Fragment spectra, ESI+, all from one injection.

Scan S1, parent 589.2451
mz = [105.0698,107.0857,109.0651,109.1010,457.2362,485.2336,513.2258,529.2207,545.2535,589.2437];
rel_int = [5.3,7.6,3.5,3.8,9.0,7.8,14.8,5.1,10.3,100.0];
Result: By mass alone: 109.1010 C8H13+, 109.0651 C7H9O+, 107.0857 C8H11+, 105.0698 C8H9+. No confident formula. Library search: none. Eluted at 11.5 min.

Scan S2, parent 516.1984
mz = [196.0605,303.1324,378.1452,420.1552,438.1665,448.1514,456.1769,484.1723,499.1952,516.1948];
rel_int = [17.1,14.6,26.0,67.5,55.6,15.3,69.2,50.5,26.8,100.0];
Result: Mass differences fit CH4O to 484.1723, C2H4O2 to 456.1769. Formula candidates: C25H30N3O9+ 0.10. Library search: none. Eluted at 5.7 min.

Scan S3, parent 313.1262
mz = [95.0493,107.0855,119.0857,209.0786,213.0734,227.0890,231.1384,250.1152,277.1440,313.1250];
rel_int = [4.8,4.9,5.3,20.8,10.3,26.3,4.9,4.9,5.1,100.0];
label = ["C6H7O+","C8H11+","C9H11+ (loss of C4H11NaO7)","C9H14NaO4+ (loss of C4H8O3)","C8H14NaO5+ (loss of C5H8O2)","C9H16NaO5+ (loss of C4H6O2)","","","","C13H22NaO7+ precursor"]
Result: Tentative composition C13H22NaO7+. Estimated probability 0.82. Eluted at 5.8 min.

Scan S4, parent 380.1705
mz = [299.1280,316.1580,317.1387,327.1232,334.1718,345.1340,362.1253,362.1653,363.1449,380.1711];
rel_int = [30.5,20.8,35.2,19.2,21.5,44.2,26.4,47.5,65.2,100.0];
label = ["C18H19O4+ (loss of CH7NO3)","","C18H21O5+ (loss of CH5NO2)","C19H19O5+ (loss of 2 H2O + NH3)","","C19H21O6+ (loss of H2O + NH3)","","","","C19H26NO7+ precursor"]
Result: C19H26NO7+; most likely C19H22O7 as [M+NH4]+. No structure assigned. Estimated probability 0.85. Eluted at 4.4 min.
Structure candidates for C19H22O7 [M+NH4]+, most likely first: Nagilactone C, CC(C)c1oc(=O)cc2c1C(O)C1OC(=O)C3(C)C(O)C4OC4C2(C)C13 0.10 | not listed 0.90

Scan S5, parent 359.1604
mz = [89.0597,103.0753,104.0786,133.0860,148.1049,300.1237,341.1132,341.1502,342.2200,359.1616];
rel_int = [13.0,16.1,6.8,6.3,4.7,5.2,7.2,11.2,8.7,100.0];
label = ["","C5H11O2+","","","","C17H18NO4+ (loss of C2H5NO)","","C19H21N2O4+ (loss of H2O)","","C19H23N2O5+ precursor"]
Result: C19H23N2O5+; most likely C19H22N2O5 as [M+H]+. No structure assigned. Estimated probability 0.78. Eluted at 4.0 min.

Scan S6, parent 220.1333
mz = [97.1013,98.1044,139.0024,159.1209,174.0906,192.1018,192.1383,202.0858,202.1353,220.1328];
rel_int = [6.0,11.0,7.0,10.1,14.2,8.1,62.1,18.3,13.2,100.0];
label = ["C7H13+ (loss of C6H5NO2)","","","","C11H12NO+ (loss of C2H6O)","C11H14NO2+ (loss of C2H4)","C12H18NO+ (loss of CO)","","","C13H18NO2+ precursor"]
Result: C13H18NO2+; most likely C13H17NO2 as [M+H]+. No structure assigned. Estimated probability 0.88. Eluted at 5.3 min.

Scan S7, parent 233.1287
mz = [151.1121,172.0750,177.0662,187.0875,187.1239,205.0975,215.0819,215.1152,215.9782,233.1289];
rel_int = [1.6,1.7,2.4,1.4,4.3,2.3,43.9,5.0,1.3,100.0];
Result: Tentative composition C13H17N2O2+. Eluted at 3.4 min.

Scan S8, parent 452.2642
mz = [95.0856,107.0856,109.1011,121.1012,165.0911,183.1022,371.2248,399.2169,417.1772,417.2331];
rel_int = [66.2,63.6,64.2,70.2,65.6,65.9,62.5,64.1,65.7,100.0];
label = ["C7H11+","C8H11+","C8H13+","","C10H13O2+","C10H15O3+","","C24H31O5+ (loss of 2 H2O + NH3)","",""]
Result: Composition C24H38NO7+; not identified further. Estimated probability 0.94. Eluted at 8.7 min.

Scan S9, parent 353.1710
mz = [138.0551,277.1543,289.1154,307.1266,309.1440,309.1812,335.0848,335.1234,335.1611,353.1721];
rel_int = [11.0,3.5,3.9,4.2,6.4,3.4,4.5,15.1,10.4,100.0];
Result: Mass differences fit H2O to 335.1611, CO2 to 309.1812. By mass alone: 138.0551 C7H8NO2+. No confident formula. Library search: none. Eluted at 2.7 min.

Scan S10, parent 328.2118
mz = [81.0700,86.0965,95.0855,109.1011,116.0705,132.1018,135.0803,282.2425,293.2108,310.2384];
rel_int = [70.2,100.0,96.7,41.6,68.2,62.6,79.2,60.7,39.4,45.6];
label = ["C6H9+","","C7H11+","C8H13+","","","C9H11O+ (loss of C8H19NO4)","","",""]
Result: Tentative composition C17H30NO5+. Estimated probability 0.87. Eluted at 10.0 min.

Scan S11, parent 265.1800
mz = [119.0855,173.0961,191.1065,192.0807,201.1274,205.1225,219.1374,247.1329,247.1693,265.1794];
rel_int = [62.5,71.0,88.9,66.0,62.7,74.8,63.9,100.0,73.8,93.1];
label = ["C9H11+ (loss of C7H14O3)","","C12H15O2+ (loss of C4H10O)","","C14H17O+ (loss of C2H8O2)","C13H17O2+ (loss of C3H8O)","C14H19O2+ (loss of C2H6O)","","C16H23O2+ (loss of H2O)","C16H25O3+ precursor"]
Result: Composition C16H25O3+; not identified further. Estimated probability 1.00. Eluted at 7.7 min.

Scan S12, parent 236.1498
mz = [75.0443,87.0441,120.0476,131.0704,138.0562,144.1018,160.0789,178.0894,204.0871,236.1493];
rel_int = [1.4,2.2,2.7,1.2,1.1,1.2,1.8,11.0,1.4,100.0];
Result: By mass alone: 144.1018 C7H14NO2+, 131.0704 C6H11O3+, 87.0441 C4H7O2+, 75.0443 C3H7O2+. No confident formula. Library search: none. Eluted at 0.7 min.

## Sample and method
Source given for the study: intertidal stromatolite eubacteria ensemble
MS platform: Q Exactive
Study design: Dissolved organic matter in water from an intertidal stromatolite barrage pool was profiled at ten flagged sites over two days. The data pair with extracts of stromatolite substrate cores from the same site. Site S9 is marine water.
Setting: stromatolite barrage pool
Method: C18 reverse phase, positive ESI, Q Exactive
Site: S5
Material: pool water (dissolved organic matter)
Title: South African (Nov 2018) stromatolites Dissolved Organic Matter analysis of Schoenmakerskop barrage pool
